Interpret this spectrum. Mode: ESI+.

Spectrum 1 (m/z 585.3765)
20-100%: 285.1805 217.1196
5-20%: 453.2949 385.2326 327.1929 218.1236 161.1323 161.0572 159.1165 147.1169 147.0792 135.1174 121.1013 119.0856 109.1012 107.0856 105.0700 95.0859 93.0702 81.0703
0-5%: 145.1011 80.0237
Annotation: Low-mass fragments fit 161.1323 C12H17+, 159.1165 C12H15+, 119.0856 C9H11+, 109.1012 C8H13+, 107.0856 C8H11+, 105.0700 C8H9+, 95.0859 C7H11+, 93.0702 C7H9+, 81.0703 C6H9+. No confident formula. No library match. Retention 6.4 min.

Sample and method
Species: Euphorbiaceae
Instrument: Q-Exactive Plus
Preparation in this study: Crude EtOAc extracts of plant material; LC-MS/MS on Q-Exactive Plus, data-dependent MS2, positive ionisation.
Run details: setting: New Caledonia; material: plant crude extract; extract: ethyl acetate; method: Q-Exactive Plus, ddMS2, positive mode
Project: New Caledonian Euphorbiaceae part2
MassIVE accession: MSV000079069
